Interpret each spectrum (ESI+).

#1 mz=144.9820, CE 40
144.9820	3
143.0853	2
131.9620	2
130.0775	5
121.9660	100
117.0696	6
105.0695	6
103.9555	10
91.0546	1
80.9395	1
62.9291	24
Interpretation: Likely inorganic or metal-containing ion. This scan alone may not settle the call. Estimated probability 0.78. Observed at 87 s.

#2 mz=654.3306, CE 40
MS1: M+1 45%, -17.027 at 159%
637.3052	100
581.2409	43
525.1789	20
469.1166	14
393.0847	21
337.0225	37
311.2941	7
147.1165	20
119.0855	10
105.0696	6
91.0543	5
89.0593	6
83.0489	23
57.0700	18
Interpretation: [M+NH4]+ of C33H50O8P2; best candidate, uncertain: CC(C)(C)c1ccc(OP2(=O)OCC3(CO2)COP(=O)(Oc2ccc(C(C)(C)C)cc2C(C)(C)C)OC3)c(C(C)(C)C)c1. Estimated probability 0.51. Observed at 91 s.
Candidates for C33H50O8P2 [M+NH4]+, with the chance of each: CC(C)(C)c1ccc(OP2(=O)OCC3(CO2)COP(=O)(Oc2ccc(C(C)(C)C)cc2C(C)(C)C)OC3)c(C(C)(C)C)c1: 0.51; other: 0.49
Peak assignments: 57.0700: C4H9+; 83.0489: C5H7O+; 91.0543: C7H7+; 105.0696: C8H9+; 119.0855: C9H11+; 147.1165: C11H15+; 311.2941: C20H39O2+; 337.0225: C11H15O8P2+; 393.0847: C15H23O8P2+; 469.1166: C21H27O8P2+ (C12H27N lost); 525.1789: C25H35O8P2+ (C8H19N lost); 581.2409: C29H43O8P2+ (C4H11N lost); 637.3052: C33H51O8P2+ (NH3 lost)

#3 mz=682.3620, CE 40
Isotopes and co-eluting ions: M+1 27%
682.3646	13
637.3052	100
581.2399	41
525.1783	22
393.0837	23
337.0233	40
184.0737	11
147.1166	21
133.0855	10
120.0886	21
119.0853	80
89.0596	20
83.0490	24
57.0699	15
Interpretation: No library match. Candidate ion formulas, none certain: C35H56NO10S+ (score 0.60, explains 85%). Assuming C35H56NO10S+: main product ions: 637.3052 C33H49O10S+, 581.2399 C29H41O10S+, 525.1783 C25H33O10S+, 393.0837 C15H21O10S+, 337.0233 C11H13O10S+, 147.1166 C11H15+, 119.0853 C9H11+, 83.0490 C5H7O+, 57.0699 C4H9+. Precursor loses C2H7N to 637.3052. Observed at 91 s.

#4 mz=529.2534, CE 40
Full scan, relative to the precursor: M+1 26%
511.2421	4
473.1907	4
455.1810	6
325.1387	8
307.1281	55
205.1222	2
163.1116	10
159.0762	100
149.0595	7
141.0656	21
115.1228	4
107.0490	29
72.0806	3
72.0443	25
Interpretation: Likely formula C28H36N2O8 ([M+H]+, ion C28H37N2O8+). Estimated probability 0.88. Observed at 91 s.
Candidates for C28H36N2O8 [M+H]+, with the chance of each: CC(C)(C)c1cc(CCC(=O)OCCNC(=O)C(=O)NCCOC(=O)CCc2ccc(O)cc2)ccc1O (in silico): 0.19; other: 0.81
Peak assignments: 72.0443: C3H6NO+; 107.0490: C7H7O+; 115.1228: C6H15N2+; 141.0656: C6H9N2O2+; 149.0595: C9H9O2+; 159.0762: C6H11N2O3+; 163.1116: C11H15O+; 307.1281: C15H19N2O5+; 325.1387: C15H21N2O6+; 455.1810: C24H27N2O7+ (C4H10O lost); 473.1907: C24H29N2O8+ (C4H8 lost); 511.2421: C28H35N2O7+ (H2O lost)

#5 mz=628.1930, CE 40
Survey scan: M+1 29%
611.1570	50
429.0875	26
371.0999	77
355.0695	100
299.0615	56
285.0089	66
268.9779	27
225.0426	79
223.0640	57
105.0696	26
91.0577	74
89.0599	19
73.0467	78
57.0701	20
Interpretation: Likely siloxane background ion. This scan alone may not settle the call. Estimated probability 0.93. Observed at 92 s.

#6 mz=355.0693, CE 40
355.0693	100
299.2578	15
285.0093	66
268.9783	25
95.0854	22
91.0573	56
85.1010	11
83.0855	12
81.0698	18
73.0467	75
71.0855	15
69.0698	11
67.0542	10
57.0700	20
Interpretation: Likely metal adduct ion. Estimated probability 0.97. The spectrum may be mixed. Observed at 92 s.

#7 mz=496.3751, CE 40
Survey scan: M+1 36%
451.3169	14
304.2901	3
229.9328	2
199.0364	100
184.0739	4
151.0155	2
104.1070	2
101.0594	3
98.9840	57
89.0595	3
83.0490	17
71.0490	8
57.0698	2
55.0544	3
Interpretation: The ion is C25H55NO6P+. Likely class: Glycerophospholipids. This scan alone may not settle the call. Estimated probability 0.96. Observed at 93 s.
Peak assignments: 71.0490: C4H7O+; 83.0490: C5H7O+; 98.9840: H4O4P+; 184.0739: C5H15NO4P+; 199.0364: C5H12O6P+; 451.3169: C23H48O6P+ (C2H7N lost)

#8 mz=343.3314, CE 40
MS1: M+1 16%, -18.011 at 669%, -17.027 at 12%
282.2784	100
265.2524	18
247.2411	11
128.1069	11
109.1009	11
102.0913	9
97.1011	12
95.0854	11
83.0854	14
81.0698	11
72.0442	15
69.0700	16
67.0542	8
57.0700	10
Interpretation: Best ion formula, uncertain: C20H43N2O2+. This scan alone may not settle the call. Estimated probability 0.84. Observed at 94 s.
Peak assignments: 57.0700: C4H9+; 67.0542: C5H7+; 69.0700: C5H9+; 72.0442: C3H6NO+; 81.0698: C6H9+; 83.0854: C6H11+; 95.0854: C7H11+; 97.1011: C7H13+; 102.0913: C5H12NO+; 109.1009: C8H13+; 128.1069: C7H14NO+; 247.2411: C18H31+ (C2H12N2O2 lost); 265.2524: C18H33O+ (C2H10N2O lost); 282.2784: C18H36NO+ (C2H7NO lost)

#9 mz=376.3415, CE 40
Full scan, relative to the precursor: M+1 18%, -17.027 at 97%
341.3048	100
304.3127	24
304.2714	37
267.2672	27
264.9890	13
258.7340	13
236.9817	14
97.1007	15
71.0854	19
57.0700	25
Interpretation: Tentatively the lipid MG 18:0 (C21H42O4, [M+NH4]+). Estimated probability 0.51. Observed at 95 s.
Peak assignments: 57.0700: C4H9+; 71.0854: C5H11+; 97.1007: C7H13+; 267.2672: C18H35O+ (C3H11NO3 lost); 341.3048: C21H41O3+ (H2O + NH3 lost)

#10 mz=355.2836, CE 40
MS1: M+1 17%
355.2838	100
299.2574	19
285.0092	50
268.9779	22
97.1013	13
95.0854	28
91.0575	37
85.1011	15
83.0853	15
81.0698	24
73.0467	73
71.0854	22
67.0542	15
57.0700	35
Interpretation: The ion is C21H39O4+. May be an in-source fragment. Estimated probability 1.00. Observed at 96 s.
Peak assignments: 57.0700: C4H9+; 67.0542: C5H7+; 71.0854: C5H11+; 81.0698: C6H9+; 83.0853: C6H11+; 85.1011: C6H13+; 95.0854: C7H11+; 97.1013: C7H13+; 299.2574: C18H35O3+ (C3H4O lost); 355.2838: precursor

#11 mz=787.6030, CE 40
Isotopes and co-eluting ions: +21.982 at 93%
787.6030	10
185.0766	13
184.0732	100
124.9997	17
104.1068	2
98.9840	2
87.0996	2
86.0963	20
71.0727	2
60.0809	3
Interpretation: The ion is C44H85NO8P+. Likely class: Glycerophospholipids. What was isolated is the M+1 isotope of that ion. Estimated probability 0.98. Observed at 96 s.

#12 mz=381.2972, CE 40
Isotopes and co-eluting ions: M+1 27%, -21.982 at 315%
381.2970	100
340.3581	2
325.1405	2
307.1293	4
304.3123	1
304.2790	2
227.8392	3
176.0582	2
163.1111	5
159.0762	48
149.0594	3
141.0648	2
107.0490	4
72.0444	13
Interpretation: The ion is C21H42NaO4+. Another ion of the same compound would help confirm this. Observed at 97 s.

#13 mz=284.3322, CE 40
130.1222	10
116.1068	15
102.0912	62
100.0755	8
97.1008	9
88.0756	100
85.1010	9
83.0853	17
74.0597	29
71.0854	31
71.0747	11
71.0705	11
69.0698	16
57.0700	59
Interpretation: Best ion formula, uncertain: C19H42N+. The spectrum may be mixed. Observed at 97 s.

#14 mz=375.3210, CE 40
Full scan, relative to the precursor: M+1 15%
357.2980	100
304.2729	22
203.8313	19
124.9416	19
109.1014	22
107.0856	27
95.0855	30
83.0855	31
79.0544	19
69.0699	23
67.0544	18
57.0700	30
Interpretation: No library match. No confident formula. Low-mass fragments fit 109.1014 C8H13+, 107.0856 C8H11+, 95.0855 C7H11+, 83.0855 C6H11+, 79.0544 C6H7+, 69.0699 C5H9+, 67.0544 C5H7+, 57.0700 C4H9+. Observed at 99 s.

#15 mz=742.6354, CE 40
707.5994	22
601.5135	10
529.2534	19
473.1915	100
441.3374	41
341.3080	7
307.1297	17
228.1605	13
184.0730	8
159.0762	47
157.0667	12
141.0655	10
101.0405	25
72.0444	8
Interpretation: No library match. No confident formula. Low-mass fragments fit 159.0762 C6H11N2O3+, 141.0655 C6H9N2O2+, 72.0444 C3H6NO+. The spectrum may be mixed. Observed at 99 s.

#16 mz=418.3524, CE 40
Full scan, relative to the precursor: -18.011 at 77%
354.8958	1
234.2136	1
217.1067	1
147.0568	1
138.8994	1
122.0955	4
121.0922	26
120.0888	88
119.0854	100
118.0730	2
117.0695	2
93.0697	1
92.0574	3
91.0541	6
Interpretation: The ion is C23H48NO5+. Another ion of the same compound would help confirm this. Some main peaks are unassigned, so the spectrum may be mixed. Observed at 99 s.

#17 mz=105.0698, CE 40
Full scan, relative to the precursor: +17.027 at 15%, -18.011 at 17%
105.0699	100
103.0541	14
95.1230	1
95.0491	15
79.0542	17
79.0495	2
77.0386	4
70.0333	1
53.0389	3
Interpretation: The ion is C8H9+. Observed at 99 s.

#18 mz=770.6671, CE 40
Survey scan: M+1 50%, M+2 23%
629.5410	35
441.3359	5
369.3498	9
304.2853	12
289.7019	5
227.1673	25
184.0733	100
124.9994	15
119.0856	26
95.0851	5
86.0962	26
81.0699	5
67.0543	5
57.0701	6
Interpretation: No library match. No confident formula. Low-mass fragments fit 119.0856 C9H11+, 86.0962 C5H12N+, 67.0543 C5H7+, 57.0701 C4H9+. Observed at 99 s.

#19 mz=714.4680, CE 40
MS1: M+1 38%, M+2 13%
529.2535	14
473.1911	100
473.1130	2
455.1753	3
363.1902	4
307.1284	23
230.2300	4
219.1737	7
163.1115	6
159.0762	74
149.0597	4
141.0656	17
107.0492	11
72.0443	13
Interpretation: [M+NH4]+ of C40H60N2O8, probably Antioxidant 697, CC(C)(C)c1cc(CCC(=O)OCCNC(=O)C(=O)NCCOC(=O)CCc2cc(C(C)(C)C)c(O)c(C(C)(C)C)c2)cc(C(C)(C)C)c1O. Likely class: Carboxylic acids and derivatives. Estimated probability 0.87. Observed at 100 s.
Candidates for C40H60N2O8 [M+NH4]+, with the chance of each: Antioxidant 697, CC(C)(C)c1cc(CCC(=O)OCCNC(=O)C(=O)NCCOC(=O)CCc2cc(C(C)(C)C)c(O)c(C(C)(C)C)c2)cc(C(C)(C)C)c1O: 0.87; other: 0.13
Peak assignments: 72.0443: C3H6NO+; 107.0492: C7H7O+ hydroxybenzyl; 141.0656: C6H9N2O2+; 159.0762: C6H11N2O3+; 163.1115: C11H15O+; 219.1737: C15H23O+; 307.1284: C15H19N2O5+; 363.1902: C19H27N2O5+; 473.1911: C24H29N2O8+; 529.2535: C28H37N2O8+ (C12H27N lost)

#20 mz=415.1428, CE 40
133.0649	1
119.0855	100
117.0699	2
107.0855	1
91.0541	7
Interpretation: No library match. Candidate ion formulas, none certain: C15H27O13+ (score 0.19, explains 100%). Low-mass fragments fit 119.0855 C9H11+, 91.0541 C7H7+. The spectrum may be mixed. Observed at 100 s.

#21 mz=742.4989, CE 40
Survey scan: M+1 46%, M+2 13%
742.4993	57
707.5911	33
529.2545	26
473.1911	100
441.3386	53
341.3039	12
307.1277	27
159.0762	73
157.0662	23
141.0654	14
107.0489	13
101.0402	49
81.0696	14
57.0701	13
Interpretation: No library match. No confident formula. Low-mass fragments fit 159.0762 C6H11N2O3+, 141.0654 C6H9N2O2+, 107.0489 C7H7O+, 81.0696 C6H9+, 57.0701 C4H9+. Observed at 100 s.

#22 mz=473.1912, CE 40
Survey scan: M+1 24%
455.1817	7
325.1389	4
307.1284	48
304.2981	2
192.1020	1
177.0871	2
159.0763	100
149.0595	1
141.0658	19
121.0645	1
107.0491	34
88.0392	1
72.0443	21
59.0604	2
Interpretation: Likely formula C24H28N2O8 ([M+H]+, ion C24H29N2O8+). Estimated probability 0.79. Observed at 101 s.
Candidates for C24H28N2O8 [M+H]+, with the chance of each: O=C(CCc1ccc(O)cc1)OCCNC(=O)C(=O)NCCOC(=O)CCc1ccc(O)cc1 (in silico): 0.20; other: 0.80
Peak assignments: 72.0443: C3H6NO+; 107.0491: C7H7O+; 141.0658: C6H9N2O2+; 159.0763: C6H11N2O3+; 307.1284: C15H19N2O5+ (C9H10O3 lost); 325.1389: C15H21N2O6+ (C9H8O2 lost); 455.1817: C24H27N2O7+ (H2O lost)

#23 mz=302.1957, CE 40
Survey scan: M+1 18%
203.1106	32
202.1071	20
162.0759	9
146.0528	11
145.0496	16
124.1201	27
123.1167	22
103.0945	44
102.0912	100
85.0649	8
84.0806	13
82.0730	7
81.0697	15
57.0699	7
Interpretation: [M+H]+ of C15H27NO5; best candidate, uncertain: CC1(C)CC(OC(=O)CCC(=O)O)CC(C)(C)N1CCO. Estimated probability 0.61. Observed at 101 s.
Candidates for C15H27NO5 [M+H]+, with the chance of each: CC1(C)CC(OC(=O)CCC(=O)O)CC(C)(C)N1CCO: 0.61; CCON1C(C)(C)CC(OC(=O)CCC(=O)O)CC1(C)C: 0.05; other: 0.34
Peak assignments: 57.0699: C4H9+; 81.0697: C6H9+; 84.0806: C5H10N+; 85.0649: C5H9O+; 102.0912: C5H12NO+; 123.1167: C9H15+ (C6H13NO5 lost); 145.0496: C6H9O4+ (C9H19NO lost); 162.0759: C6H12NO4+ (C9H16O lost); 202.1071: C9H16NO4+ (C6H12O lost)

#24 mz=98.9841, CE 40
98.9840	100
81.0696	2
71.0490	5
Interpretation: The ion is H4O4P+. May be an in-source fragment. Observed at 101 s.

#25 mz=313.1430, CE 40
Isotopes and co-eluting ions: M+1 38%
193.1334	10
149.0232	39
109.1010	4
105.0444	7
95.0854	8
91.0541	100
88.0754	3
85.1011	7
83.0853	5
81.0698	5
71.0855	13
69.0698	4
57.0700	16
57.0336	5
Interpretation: Likely Benzyl butyl phthalate, CCCCOC(=O)c1ccccc1C(=O)OCc1ccccc1 or a close isomer (C19H20O4, [M+H]+). Likely class: Benzene and substituted derivatives. Estimated probability 0.89. Observed at 101 s.
Candidates for C19H20O4 [M+H]+, with the chance of each: Benzyl butyl phthalate, CCCCOC(=O)c1ccccc1C(=O)OCc1ccccc1: 0.89; other: 0.11
Peak assignments: 57.0336: C3H5O+; 57.0700: C4H9+; 69.0698: C5H9+; 71.0855: C5H11+; 81.0698: C6H9+; 83.0853: C6H11+; 85.1011: C6H13+; 91.0541: C7H7+; 95.0854: C7H11+; 149.0232: C8H5O3+ (C11H16O lost)

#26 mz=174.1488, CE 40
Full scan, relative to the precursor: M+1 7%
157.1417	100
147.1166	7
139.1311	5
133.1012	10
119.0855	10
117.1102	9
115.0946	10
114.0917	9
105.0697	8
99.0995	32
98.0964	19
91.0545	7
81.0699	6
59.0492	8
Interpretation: Likely formula C9H19NO2 ([M+H]+, ion C9H20NO2+). Some main peaks are unassigned, so the spectrum may be mixed. Observed at 101 s.

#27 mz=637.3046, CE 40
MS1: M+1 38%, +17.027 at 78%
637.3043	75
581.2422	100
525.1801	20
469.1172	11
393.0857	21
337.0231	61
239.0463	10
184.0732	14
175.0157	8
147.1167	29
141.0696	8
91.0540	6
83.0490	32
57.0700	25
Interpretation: Best ion formula, uncertain: C33H51O8P2+. Estimated probability 0.66. Observed at 101 s.
Candidates for C33H50O8P2 [M+H]+, with the chance of each: CC(C)(C)c1ccc(OP2(=O)OCC3(CO2)COP(=O)(Oc2ccc(C(C)(C)C)cc2C(C)(C)C)OC3)c(C(C)(C)C)c1: 0.49; other: 0.51
Peak assignments: 57.0700: C4H9+; 83.0490: C5H7O+; 91.0540: C7H7+; 141.0696: C11H9+; 147.1167: C11H15+; 175.0157: C6H8O4P+; 184.0732: C9H12O4+•; 239.0463: C11H12O4P+; 337.0231: C11H15O8P2+; 393.0857: C15H23O8P2+; 469.1172: C21H27O8P2+ (C12H24 lost); 525.1801: C25H35O8P2+ (C8H16 lost); 581.2422: C29H43O8P2+ (C4H8 lost); 637.3043: precursor

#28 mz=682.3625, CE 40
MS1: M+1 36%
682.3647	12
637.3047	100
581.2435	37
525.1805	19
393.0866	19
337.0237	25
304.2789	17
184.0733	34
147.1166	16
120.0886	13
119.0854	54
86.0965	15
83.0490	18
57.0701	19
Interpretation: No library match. No confident formula. Precursor loses C2H7N to 637.3047. Low-mass fragments fit 147.1166 C11H15+, 119.0854 C9H11+, 86.0965 C5H12N+, 83.0490 C5H7O+, 57.0701 C4H9+. Observed at 101 s.

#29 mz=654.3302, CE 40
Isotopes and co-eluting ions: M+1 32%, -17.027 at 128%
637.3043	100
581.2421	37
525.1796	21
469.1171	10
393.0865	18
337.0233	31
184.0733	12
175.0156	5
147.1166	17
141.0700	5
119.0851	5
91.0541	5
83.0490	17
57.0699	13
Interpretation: [M+NH4]+ of C33H50O8P2; best candidate, uncertain: CC(C)(C)c1ccc(OP2(=O)OCC3(CO2)COP(=O)(Oc2ccc(C(C)(C)C)cc2C(C)(C)C)OC3)c(C(C)(C)C)c1. Estimated probability 0.64. Observed at 102 s.
Candidates for C33H50O8P2 [M+NH4]+, with the chance of each: CC(C)(C)c1ccc(OP2(=O)OCC3(CO2)COP(=O)(Oc2ccc(C(C)(C)C)cc2C(C)(C)C)OC3)c(C(C)(C)C)c1: 0.64; other: 0.36
Peak assignments: 57.0699: C4H9+; 83.0490: C5H7O+; 91.0541: C7H7+; 119.0851: C9H11+; 141.0700: C11H9+; 147.1166: C11H15+; 175.0156: C6H8O4P+; 184.0733: C5H15NO4P+; 337.0233: C11H15O8P2+; 393.0865: C15H23O8P2+; 469.1171: C21H27O8P2+ (C12H27N lost); 525.1796: C25H35O8P2+ (C8H19N lost); 581.2421: C29H43O8P2+ (C4H11N lost); 637.3043: C33H51O8P2+ (NH3 lost)

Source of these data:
Mass spectrometer: Thermo Q Exactive HF-X Orbitrap
Study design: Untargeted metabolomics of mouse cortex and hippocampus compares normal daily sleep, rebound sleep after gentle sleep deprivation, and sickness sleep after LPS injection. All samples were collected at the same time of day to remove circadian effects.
Run type: pooled QC
Method: data-dependent MS/MS, positive mode
Sample: material: Brain; chromatography: HILIC; SeQuant ZIC- pHILIC (150 x 2.1mm,5um)
Data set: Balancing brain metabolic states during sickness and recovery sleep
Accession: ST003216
